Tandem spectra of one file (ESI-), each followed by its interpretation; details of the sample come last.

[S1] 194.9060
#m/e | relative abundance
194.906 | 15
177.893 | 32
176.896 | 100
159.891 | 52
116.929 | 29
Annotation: Likely inorganic or metal-containing ion. (p = 0.80). Retention time: 8 s.

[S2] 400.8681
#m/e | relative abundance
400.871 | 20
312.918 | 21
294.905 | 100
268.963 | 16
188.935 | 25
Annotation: Likely inorganic or metal-containing ion. (p = 0.80). Retention time: 31 s.

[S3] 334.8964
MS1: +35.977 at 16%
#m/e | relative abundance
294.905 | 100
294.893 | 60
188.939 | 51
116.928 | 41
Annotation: Likely inorganic or metal-containing ion. A better scan would help confirm this. (p = 0.78). Retention time: 32 s.

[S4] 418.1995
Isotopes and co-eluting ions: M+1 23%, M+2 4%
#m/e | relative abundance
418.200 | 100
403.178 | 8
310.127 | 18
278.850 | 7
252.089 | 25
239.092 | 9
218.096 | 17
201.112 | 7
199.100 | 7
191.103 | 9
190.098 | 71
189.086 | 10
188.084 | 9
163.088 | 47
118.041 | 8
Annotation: Ion C22H24N7O2-, likely [M-H]- of C22H25N7O2; structure open. (p = 0.73). Retention time: 325 s.
Fragment ions: 118.041: C6H4N3-; 163.088: C9H11N2O-; 188.084: C12H12O2-•; 190.098: C10H12N3O-; 199.100: C11H11N4-; 239.092: C11H9N7-•; 252.089: C13H10N5O-; 403.178: C21H21N7O2-•; 418.200: C22H24N7O2- (precursor)

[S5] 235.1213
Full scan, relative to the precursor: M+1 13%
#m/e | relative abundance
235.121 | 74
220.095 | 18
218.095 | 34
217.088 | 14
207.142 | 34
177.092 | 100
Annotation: Ion formula probably C11H15N4O2-. A better scan would help confirm this. Retention time: 376 s.

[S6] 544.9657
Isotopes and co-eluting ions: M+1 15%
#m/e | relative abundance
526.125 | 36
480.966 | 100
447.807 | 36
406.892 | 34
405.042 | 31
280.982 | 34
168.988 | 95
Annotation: Likely inorganic or metal-containing ion. A better scan would help confirm this. (p = 0.78). Retention time: 399 s.

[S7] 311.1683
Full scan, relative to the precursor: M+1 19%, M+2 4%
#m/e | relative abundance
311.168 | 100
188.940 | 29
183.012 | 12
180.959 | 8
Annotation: Composition C17H27O3S-; not identified further. A better scan would help confirm this. Retention time: 416 s.

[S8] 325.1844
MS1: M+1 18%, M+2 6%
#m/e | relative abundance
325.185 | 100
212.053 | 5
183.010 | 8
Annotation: Composition C18H29O3S-; not identified further. A better scan would help confirm this. Retention time: 432 s.

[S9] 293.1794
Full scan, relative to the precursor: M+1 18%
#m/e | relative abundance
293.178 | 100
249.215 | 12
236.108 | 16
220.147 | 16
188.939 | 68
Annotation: Composition C14H29O4S-; not identified further. A better scan would help confirm this. Retention time: 436 s.

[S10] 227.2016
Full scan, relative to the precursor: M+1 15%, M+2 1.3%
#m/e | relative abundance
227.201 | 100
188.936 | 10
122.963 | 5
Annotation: Ion formula probably C14H27O2-. Retention time: 478 s.

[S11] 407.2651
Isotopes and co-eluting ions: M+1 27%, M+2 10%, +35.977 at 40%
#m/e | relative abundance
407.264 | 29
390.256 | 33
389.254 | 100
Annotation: Ion formula probably C20H39O8-. Possibly formed in the source. (p = 0.63). Retention time: 489 s.
Fragment ions: 389.254: C20H37O7-; 407.264: C20H39O8- (precursor)

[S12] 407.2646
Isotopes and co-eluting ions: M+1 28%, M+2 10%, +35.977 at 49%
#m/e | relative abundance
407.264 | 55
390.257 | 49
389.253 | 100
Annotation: Ion formula probably C20H39O8-. A better scan would help confirm this. Retention time: 494 s.

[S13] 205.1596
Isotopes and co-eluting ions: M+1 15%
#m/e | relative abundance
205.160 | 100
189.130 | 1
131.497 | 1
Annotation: Composition C14H21O-; not identified further. A better scan would help confirm this. Retention time: 497 s.

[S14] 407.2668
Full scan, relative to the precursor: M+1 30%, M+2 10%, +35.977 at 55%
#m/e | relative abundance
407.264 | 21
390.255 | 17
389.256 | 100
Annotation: Ion formula probably C20H39O8-. A better scan would help confirm this. (p = 0.80). Retention time: 500 s.
Fragment ions: 389.256: C20H37O7-; 407.264: C20H39O8- (precursor)

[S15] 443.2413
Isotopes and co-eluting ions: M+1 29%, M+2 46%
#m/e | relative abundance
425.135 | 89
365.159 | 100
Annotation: Ion formula probably C20H40ClO8-. This ion alone may not settle the call. Much of the strong signal is not assigned to this ion. Retention time: 502 s.

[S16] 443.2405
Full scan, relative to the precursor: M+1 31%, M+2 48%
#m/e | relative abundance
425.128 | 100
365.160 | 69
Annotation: Ion formula probably C24H40ClO3S-. This ion alone may not settle the call. Much of the strong signal is not assigned to this ion. Retention time: 509 s.

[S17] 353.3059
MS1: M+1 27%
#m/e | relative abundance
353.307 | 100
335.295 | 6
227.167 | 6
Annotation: Composition C22H41O3-; not identified further. A better scan would help confirm this. Retention time: 510 s.

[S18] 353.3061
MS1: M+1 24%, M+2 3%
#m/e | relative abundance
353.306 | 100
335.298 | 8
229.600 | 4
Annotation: Composition C22H41O3-; not identified further. A better scan would help confirm this. Retention time: 511 s.

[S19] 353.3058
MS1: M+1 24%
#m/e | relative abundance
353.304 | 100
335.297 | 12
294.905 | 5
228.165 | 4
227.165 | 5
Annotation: Composition C22H41O3-; not identified further. Retention time: 513 s.

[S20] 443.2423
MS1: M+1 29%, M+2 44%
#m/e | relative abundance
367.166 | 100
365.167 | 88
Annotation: Composition C26H35O6-; not identified further. A better scan would help confirm this. Much of the strong signal is not assigned to this ion. Retention time: 516 s.

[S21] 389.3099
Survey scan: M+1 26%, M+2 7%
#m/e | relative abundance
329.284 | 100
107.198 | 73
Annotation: Ion formula probably C22H45O3S-. This ion alone may not settle the call. Much of the strong signal is not assigned to this ion. Retention time: 517 s.

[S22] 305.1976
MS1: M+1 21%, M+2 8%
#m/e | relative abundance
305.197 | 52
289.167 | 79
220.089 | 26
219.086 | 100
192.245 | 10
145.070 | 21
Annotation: Ion formula probably C15H29O6-. A better scan would help confirm this. Retention time: 517 s.

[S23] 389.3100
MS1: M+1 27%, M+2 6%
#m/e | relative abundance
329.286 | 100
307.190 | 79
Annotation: Ion formula probably C22H45O3S-. This ion alone may not settle the call. Retention time: 520 s.

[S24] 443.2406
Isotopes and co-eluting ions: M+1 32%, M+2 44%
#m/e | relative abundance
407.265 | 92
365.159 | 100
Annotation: Ion formula probably C20H40ClO8-. This ion alone may not settle the call. Much of the strong signal is not assigned to this ion. Retention time: 521 s.

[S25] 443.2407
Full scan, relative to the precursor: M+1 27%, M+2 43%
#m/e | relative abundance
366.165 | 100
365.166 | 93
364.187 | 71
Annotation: Ion formula probably C20H40ClO8-. This ion alone may not settle the call. Much of the strong signal is not assigned to this ion. Retention time: 522 s.

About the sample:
Acquired on: Bruker timsTOF
Run type: blank
Title: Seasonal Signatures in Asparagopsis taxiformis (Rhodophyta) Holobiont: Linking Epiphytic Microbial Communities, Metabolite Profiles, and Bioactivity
